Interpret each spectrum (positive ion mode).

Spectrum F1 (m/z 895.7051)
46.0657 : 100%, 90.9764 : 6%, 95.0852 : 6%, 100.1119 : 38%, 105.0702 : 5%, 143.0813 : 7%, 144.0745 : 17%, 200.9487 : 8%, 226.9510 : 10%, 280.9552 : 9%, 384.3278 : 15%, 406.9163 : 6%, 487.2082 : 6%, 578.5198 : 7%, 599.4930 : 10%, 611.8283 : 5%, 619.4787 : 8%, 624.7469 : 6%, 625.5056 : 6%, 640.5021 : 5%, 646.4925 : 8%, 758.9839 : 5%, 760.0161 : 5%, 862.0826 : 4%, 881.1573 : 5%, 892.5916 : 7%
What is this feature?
Low-mass fragments fit 105.0702 C8H9+, 100.1119 C6H14N+, 95.0852 C7H11+, 46.0657 C2H8N+. No confident formula. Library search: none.

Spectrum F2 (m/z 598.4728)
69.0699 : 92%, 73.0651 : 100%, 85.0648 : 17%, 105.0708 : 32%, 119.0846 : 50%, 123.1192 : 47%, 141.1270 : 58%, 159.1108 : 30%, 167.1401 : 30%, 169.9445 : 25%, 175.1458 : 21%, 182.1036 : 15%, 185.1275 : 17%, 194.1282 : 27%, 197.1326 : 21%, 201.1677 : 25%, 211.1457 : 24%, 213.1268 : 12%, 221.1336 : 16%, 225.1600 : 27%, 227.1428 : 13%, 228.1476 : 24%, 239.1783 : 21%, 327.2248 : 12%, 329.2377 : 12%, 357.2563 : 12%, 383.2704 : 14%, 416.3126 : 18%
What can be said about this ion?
Low-mass fragments fit 105.0708 C8H9+, 69.0699 C5H9+. No confident formula. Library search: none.

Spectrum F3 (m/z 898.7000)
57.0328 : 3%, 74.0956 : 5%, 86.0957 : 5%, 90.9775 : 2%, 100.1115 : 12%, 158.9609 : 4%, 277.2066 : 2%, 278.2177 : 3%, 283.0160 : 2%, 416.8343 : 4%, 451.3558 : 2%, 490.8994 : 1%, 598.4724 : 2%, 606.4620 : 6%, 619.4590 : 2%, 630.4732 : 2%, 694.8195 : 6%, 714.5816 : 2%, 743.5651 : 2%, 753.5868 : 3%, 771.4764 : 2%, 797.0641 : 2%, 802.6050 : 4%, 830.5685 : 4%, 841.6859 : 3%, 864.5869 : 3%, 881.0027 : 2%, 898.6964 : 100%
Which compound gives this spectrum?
Low-mass fragments fit 100.1115 C6H14N+, 86.0957 C5H12N+, 74.0956 C4H12N+, 57.0328 C3H5O+. No confident formula. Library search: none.

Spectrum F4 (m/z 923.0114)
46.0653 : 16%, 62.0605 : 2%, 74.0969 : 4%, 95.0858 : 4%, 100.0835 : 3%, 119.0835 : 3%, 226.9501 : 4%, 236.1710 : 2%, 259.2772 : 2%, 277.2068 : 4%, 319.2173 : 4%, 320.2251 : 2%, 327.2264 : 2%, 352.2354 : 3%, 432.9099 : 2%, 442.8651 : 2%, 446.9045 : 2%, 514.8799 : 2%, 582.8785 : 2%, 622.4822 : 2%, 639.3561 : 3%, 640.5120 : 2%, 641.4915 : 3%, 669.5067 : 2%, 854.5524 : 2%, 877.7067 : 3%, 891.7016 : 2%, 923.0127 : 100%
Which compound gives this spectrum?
Low-mass fragments fit 95.0858 C7H11+, 74.0969 C4H12N+, 62.0605 C2H8NO+, 46.0653 C2H8N+. No confident formula. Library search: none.

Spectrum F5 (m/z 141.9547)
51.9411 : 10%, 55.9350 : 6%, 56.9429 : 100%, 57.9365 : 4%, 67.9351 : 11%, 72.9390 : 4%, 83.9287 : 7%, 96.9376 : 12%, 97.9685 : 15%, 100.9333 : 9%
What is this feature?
Likely inorganic or metal-containing ion. (p = 0.80).

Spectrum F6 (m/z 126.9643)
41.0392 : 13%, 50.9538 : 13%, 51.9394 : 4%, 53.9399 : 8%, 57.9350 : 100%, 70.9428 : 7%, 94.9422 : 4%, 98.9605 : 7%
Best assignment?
Likely inorganic or metal-containing ion. (p = 0.80).

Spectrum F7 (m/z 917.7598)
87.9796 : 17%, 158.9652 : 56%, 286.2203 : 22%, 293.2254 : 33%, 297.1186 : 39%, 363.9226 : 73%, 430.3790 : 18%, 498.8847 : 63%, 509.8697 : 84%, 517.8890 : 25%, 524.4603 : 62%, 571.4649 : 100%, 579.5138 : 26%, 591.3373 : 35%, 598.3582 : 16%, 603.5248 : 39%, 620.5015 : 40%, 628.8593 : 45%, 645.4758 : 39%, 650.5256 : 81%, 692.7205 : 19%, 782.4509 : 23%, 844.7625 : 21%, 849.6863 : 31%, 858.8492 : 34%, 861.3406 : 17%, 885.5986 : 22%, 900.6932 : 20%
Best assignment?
Ion formula probably C60H101O6+. Much of the strong signal is not assigned to this ion.

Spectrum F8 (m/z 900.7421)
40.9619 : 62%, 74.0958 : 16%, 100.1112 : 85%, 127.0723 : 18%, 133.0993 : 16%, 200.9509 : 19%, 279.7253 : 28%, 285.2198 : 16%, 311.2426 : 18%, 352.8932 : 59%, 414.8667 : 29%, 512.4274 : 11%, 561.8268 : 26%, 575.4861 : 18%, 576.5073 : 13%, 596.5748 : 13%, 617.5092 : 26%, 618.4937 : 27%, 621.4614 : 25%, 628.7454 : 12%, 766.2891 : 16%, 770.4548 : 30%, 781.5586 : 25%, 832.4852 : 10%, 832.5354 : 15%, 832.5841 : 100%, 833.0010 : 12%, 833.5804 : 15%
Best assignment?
Low-mass fragments fit 100.1112 C6H14N+, 74.0958 C4H12N+. No confident formula. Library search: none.

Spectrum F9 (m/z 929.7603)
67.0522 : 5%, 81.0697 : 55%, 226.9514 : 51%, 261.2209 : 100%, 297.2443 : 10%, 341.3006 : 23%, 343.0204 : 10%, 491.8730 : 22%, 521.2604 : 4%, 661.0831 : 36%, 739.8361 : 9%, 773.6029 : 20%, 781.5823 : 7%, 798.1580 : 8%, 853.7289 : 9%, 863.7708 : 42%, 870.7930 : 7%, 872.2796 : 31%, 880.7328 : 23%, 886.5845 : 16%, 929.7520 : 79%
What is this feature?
Ion formula probably C61H101O6+.

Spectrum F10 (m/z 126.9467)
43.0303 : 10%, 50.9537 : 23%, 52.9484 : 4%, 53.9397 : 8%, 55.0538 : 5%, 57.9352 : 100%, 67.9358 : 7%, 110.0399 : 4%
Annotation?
Likely inorganic or metal-containing ion. (p = 0.80).

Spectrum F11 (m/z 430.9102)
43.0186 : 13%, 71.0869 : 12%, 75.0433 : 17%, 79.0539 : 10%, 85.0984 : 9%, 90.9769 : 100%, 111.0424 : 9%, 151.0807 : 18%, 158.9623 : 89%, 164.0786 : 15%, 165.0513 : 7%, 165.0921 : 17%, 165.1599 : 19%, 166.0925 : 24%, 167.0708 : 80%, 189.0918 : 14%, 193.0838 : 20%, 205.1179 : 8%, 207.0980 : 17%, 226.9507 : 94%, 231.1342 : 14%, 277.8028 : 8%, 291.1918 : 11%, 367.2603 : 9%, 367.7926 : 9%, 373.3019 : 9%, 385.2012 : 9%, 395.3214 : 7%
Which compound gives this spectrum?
Low-mass fragments fit 79.0539 C6H7+, 75.0433 C3H7O2+, 43.0186 C2H3O+. No confident formula. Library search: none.

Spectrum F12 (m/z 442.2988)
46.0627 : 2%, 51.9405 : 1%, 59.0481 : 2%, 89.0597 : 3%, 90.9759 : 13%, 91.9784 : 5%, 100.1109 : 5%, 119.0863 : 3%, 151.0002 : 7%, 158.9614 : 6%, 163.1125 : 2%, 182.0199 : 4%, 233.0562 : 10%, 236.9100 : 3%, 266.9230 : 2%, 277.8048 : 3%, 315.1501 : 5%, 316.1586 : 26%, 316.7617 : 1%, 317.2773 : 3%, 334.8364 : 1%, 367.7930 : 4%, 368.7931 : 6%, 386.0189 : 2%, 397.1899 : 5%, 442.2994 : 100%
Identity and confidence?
Low-mass fragments fit 163.1125 C11H15O+, 119.0863 C9H11+, 100.1109 C6H14N+, 89.0597 C4H9O2+, 59.0481 C3H7O+. No confident formula. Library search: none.

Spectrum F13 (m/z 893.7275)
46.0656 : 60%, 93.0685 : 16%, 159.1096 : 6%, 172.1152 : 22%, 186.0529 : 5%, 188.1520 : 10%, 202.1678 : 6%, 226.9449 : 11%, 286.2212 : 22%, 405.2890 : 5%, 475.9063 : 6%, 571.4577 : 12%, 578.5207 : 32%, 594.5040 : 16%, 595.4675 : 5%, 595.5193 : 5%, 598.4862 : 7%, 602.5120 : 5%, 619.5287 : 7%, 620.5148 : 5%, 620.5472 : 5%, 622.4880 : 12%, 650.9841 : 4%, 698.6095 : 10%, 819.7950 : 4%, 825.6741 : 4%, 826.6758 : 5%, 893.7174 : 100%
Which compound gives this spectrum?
Low-mass fragments fit 46.0656 C2H8N+. No confident formula. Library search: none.

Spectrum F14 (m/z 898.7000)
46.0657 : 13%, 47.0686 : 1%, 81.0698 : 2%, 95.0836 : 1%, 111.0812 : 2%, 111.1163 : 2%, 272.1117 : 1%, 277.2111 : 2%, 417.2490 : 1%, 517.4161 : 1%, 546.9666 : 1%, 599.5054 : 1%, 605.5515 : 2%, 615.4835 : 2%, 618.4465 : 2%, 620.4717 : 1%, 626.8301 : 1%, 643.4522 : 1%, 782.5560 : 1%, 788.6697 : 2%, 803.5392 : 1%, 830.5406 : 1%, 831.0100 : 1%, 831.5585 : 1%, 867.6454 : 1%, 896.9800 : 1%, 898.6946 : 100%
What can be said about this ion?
Low-mass fragments fit 111.1163 C8H15+, 111.0812 C7H11O+, 81.0698 C6H9+, 46.0657 C2H8N+. No confident formula. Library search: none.

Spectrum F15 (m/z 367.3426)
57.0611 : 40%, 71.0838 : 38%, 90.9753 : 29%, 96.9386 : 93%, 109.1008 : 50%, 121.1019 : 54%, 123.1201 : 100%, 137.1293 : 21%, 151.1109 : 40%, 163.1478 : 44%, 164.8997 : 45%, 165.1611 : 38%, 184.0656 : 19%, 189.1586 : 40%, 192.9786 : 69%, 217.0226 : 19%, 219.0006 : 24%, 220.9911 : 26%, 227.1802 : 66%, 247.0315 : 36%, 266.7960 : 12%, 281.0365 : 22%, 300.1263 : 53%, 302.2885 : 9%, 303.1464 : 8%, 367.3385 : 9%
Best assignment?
Low-mass fragments fit 163.1478 C12H19+, 121.1019 C9H13+, 109.1008 C8H13+. No confident formula. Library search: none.

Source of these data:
Sample origin: Homo sapiens
MS platform: 6545 Q-TOF LC/MS
Title: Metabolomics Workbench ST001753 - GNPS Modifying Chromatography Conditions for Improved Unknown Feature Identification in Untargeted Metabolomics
